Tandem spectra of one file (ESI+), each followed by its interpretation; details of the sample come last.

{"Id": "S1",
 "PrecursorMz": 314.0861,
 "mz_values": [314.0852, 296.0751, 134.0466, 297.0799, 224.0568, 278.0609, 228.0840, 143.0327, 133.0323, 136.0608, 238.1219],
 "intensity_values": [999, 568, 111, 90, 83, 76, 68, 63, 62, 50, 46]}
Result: Tentatively N-Fructosyl pyroglutamate, O=C(O)C1CCC(=O)N1CC1(O)OC(CO)C(O)C1O or a related isomer (C11H17NO8, [M+Na]+). It comes off at 18 s.
Ranked candidates for C11H17NO8 [M+Na]+: 0.17 N-Fructosyl pyroglutamate, O=C(O)C1CCC(=O)N1CC1(O)OC(CO)C(O)C1O; 0.09 O=C(O)C1CCC(=O)N1CC1(O)OCC(O)C(O)C1O; 0.74 something else
Fragment ions: 314.0852 C11H17NNaO8+ precursor; 296.0751 C11H15NNaO7+; 224.0568 C10H10NO5+; 143.0327 C4H8NaO4+; 136.0608 C4H10NO4+

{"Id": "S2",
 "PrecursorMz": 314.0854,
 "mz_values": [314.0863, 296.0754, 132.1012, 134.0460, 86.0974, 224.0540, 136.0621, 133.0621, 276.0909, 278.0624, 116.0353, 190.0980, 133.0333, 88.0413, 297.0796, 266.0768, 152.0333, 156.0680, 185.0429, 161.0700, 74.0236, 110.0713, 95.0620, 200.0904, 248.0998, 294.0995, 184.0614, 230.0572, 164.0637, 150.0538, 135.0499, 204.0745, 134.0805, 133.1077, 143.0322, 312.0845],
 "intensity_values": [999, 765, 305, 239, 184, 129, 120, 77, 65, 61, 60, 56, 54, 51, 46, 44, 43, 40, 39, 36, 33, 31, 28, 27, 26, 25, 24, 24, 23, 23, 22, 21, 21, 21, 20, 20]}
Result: Ion C11H17NNaO8+, likely [M+Na]+ of C11H17NO8; structure open. It comes off at 19 s.
Ranked candidates for C11H17NO8 [M+Na]+: 0.14 N-Fructosyl pyroglutamate, O=C(O)C1CCC(=O)N1CC1(O)OC(CO)C(O)C1O; 0.07 O=C(O)C1CCC(=O)N1CC1(O)OCC(O)C(O)C1O; 0.04 O=C(O)C1CCC(=O)N1C1(CO)OC(CO)C(O)C1O; 0.75 something else
Fragment ions: 296.0754 C11H15NNaO7+; 224.0540 C8H11NNaO5+; 185.0429 C6H10NaO5+; 152.0333 C5H7NNaO3+; 134.0460 C4H8NO4+; 133.0621 C7H10NaO+; 116.0353 C4H6NO3+; 86.0974 C5H12N+; 74.0236 C2H4NO2+

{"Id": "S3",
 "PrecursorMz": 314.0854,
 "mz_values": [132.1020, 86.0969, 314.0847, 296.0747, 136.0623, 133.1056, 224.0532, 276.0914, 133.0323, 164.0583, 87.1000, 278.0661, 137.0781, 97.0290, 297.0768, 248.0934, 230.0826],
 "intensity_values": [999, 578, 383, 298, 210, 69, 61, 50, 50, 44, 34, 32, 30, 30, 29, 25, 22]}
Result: Ion C11H17NNaO8+, likely [M+Na]+ of C11H17NO8; structure open. It comes off at 23 s.
Ranked candidates for C11H17NO8 [M+Na]+: 0.15 N-Fructosyl pyroglutamate, O=C(O)C1CCC(=O)N1CC1(O)OC(CO)C(O)C1O; 0.07 O=C(O)C1CCC(=O)N1CC1(O)OCC(O)C(O)C1O; 0.04 O=C(O)C1CCC(=O)N1C1(CO)OC(CO)C(O)C1O; 0.74 something else
Fragment ions: 314.0847 C11H17NNaO8+ precursor; 296.0747 C11H15NNaO7+; 224.0532 C8H11NNaO5+; 132.1020 C6H14NO2+; 86.0969 C5H12N+

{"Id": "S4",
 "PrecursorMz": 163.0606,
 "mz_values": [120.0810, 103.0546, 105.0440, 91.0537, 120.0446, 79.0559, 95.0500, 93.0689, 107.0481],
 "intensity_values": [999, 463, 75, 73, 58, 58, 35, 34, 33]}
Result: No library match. Formula: undetermined. It comes off at 27 s.

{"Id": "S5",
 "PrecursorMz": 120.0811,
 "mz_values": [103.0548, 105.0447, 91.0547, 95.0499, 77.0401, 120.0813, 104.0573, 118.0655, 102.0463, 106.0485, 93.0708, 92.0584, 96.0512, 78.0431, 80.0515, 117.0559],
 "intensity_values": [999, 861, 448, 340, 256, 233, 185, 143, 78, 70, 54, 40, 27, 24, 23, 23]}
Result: Composition C8H10N+; not identified further. A better scan would help confirm this. It comes off at 29 s.

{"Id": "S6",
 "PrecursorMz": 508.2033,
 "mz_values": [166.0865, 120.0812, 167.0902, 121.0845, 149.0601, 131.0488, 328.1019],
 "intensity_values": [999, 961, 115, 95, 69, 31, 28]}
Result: Tentative composition C21H34NO13+. This ion alone may not settle the call. It comes off at 34 s.
Fragment ions: 166.0865 C9H12NO2+; 149.0601 C9H9O2+; 120.0812 C8H10N+

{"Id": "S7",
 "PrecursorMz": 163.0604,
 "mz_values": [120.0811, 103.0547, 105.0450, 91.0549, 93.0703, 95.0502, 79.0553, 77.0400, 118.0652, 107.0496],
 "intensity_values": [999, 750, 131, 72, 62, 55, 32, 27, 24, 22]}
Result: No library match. Formula: undetermined. Low-mass fragments fit 105.0450 C6H5N2+, 95.0502 C6H7O+, 93.0703 C7H9+. It comes off at 36 s.

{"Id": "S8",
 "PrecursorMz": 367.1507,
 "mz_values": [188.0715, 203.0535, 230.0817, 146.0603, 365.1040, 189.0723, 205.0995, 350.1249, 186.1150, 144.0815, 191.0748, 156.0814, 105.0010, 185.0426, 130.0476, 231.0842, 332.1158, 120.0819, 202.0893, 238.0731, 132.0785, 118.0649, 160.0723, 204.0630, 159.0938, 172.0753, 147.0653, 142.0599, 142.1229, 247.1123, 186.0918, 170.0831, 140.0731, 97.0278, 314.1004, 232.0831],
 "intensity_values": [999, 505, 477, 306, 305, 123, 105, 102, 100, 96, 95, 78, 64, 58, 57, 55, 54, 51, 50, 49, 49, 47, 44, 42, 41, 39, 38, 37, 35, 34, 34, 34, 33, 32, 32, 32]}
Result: Tentatively 1-beta-D-Glucopyranosyl-L-tryptophan, NC(Cc1cn(C2OC(CO)C(O)C(O)C2O)c2ccccc12)C(=O)O or a related isomer (C17H22N2O7, [M+H]+). It comes off at 37 s.
Ranked candidates for C17H22N2O7 [M+H]+: 0.18 1-beta-D-Glucopyranosyl-L-tryptophan, NC(Cc1cn(C2OC(CO)C(O)C(O)C2O)c2ccccc12)C(=O)O; 0.07 Tryptophan 2-C-mannoside, NC(Cc1c(C2OC(CO)C(O)C(O)C2O)[nH]c2ccccc12)C(=O)O; 0.75 something else
Fragment ions: 350.1249 C17H20NO7+; 238.0731 C11H12NO5+; 230.0817 C13H12NO3+; 188.0715 C11H10NO2+; 186.1150 C12H14N2+•; 156.0814 C11H10N+; 146.0603 C9H8NO+; 144.0815 C10H10N+; 120.0819 C8H10N+; 118.0649 C8H8N+

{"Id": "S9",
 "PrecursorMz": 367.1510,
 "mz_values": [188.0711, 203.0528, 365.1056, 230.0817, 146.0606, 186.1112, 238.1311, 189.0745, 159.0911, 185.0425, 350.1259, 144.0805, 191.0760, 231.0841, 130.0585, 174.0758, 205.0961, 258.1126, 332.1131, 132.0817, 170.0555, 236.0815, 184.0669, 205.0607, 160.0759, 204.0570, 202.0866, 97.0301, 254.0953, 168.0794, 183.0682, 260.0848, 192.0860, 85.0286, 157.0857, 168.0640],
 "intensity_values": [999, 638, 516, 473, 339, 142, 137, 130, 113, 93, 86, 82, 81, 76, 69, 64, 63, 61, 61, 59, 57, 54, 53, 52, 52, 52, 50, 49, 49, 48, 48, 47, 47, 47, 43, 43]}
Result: Tentatively 1-beta-D-Glucopyranosyl-L-tryptophan, NC(Cc1cn(C2OC(CO)C(O)C(O)C2O)c2ccccc12)C(=O)O or a related isomer (C17H22N2O7, [M+H]+). A better scan would help confirm this. It comes off at 38 s.
Ranked candidates for C17H22N2O7 [M+H]+: 0.26 Tryptophan 2-C-mannoside, NC(Cc1c(C2OC(CO)C(O)C(O)C2O)[nH]c2ccccc12)C(=O)O; 0.08 1-beta-D-Glucopyranosyl-L-tryptophan, NC(Cc1cn(C2OC(CO)C(O)C(O)C2O)c2ccccc12)C(=O)O; 0.03 NC(Cc1c[nH]c2ccccc12)C(=O)OC1C(O)OC(CO)C(O)C1O; 0.63 something else
Fragment ions: 350.1259 C17H20NO7+; 332.1131 C17H18NO6+; 258.1126 C15H16NO3+; 238.1311 C12H18N2O3+•; 230.0817 C13H12NO3+; 205.0607 C10H9N2O3+; 202.0866 C12H12NO2+; 188.0711 C11H10NO2+; 160.0759 C10H10NO+; 157.0857 C8H13O3+; 146.0606 C9H8NO+; 144.0805 C10H10N+; 132.0817 C9H10N+; 85.0286 C4H5O2+

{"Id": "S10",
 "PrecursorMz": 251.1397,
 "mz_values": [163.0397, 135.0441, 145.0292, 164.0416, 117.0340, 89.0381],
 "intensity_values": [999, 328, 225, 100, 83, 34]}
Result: Likely Caffeoyl putrescin, NCCCCNC(=O)C=Cc1ccc(O)c(O)c1 (C13H18N2O3, [M+H]+). Class: Cinnamic acids and derivatives. It comes off at 43 s.
Ranked candidates for C13H18N2O3 [M+H]+: 0.88 Caffeoyl putrescin, NCCCCNC(=O)C=Cc1ccc(O)c(O)c1; 0.12 something else
Fragment ions: 163.0397 C9H7O3+ caffeoyl acylium; 135.0441 C8H7O2+ (piece *C=Cc1ccc(O)c(O)c1); 117.0340 C8H5O+

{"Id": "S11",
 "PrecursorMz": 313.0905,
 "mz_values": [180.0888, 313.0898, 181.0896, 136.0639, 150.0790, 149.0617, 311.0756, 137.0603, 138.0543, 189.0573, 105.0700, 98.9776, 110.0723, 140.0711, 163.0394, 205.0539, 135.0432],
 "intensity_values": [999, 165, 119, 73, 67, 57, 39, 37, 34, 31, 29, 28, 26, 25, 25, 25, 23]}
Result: Tentative composition C12H18NaO8+. A better scan would help confirm this. Some main peaks are unassigned, so the spectrum may be mixed. It comes off at 45 s.

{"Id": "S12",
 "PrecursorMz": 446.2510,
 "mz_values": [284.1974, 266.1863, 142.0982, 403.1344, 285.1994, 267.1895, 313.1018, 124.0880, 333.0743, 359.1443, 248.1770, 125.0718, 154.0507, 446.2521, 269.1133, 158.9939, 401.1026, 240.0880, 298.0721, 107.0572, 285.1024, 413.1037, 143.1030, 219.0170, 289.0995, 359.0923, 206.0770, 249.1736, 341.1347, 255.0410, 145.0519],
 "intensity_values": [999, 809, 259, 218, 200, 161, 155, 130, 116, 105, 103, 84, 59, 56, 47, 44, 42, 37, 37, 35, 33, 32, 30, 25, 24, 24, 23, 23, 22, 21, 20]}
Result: Ion C20H36N3O8+, likely [M+H]+ of C20H35N3O8; structure open. It comes off at 49 s.
Fragment ions: 446.2521 C20H36N3O8+ precursor; 284.1974 C14H26N3O3+; 269.1133 C12H17N2O5+; 266.1863 C14H24N3O2+; 248.1770 C14H22N3O+; 158.9939 C5H3O6+; 154.0507 C7H8NO3+; 142.0982 C6H12N3O+; 125.0718 C6H9N2O+; 124.0880 C6H10N3+

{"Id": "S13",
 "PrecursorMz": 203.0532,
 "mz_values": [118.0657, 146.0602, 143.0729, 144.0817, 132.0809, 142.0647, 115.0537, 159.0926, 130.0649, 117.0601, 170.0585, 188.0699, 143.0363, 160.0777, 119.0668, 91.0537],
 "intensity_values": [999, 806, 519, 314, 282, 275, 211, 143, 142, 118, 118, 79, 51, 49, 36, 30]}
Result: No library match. Formula: undetermined. It comes off at 54 s.

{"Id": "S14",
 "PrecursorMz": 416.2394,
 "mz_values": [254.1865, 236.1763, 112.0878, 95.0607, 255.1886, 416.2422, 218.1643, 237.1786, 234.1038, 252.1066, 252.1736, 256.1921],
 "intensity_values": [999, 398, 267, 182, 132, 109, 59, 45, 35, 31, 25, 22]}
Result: Ion C19H34N3O7+, likely [M+H]+ of C19H33N3O7; structure open. It comes off at 61 s.
Fragment ions: 416.2422 C19H34N3O7+ precursor; 254.1865 C13H24N3O2+; 236.1763 C13H22N3O+; 112.0878 C5H10N3+; 95.0607 C5H7N2+

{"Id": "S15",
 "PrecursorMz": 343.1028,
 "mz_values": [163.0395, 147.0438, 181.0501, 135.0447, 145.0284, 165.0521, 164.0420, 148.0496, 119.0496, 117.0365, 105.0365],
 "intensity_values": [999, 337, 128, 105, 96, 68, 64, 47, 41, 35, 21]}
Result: [M+H]+ of C15H18O9; probably Caffeic acid hexoside, O=C(C=Cc1ccc(O)c(O)c1)OC1OC(CO)C(O)C(O)C1O or a near isomer. Class: Cinnamic acids and derivatives. It comes off at 75 s.
Ranked candidates for C15H18O9 [M+H]+: 0.29 Caffeic acid hexoside, O=C(C=Cc1ccc(O)c(O)c1)OC1OC(CO)C(O)C(O)C1O; 0.04 Caffeic acid 3-glucoside, O=C(O)C=Cc1ccc(O)c(OC2OC(CO)C(O)C(O)C2O)c1; 0.67 something else
Fragment ions: 181.0501 C9H9O4+; 163.0395 C9H7O3+; 147.0438 C9H7O2+; 145.0284 C9H5O2+; 135.0447 C8H7O2+; 119.0496 C8H7O+

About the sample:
Source given for the study: food metagenome
Instrument: maXis
Setting: solid material, frozen
Food category: food_source_plant
Method: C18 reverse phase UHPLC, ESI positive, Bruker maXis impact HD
Material: Tomato_catsup
Extract: ethanol-water (19:1)
Dataset: GFOP - Food - Beverage - Data set 1
Accession: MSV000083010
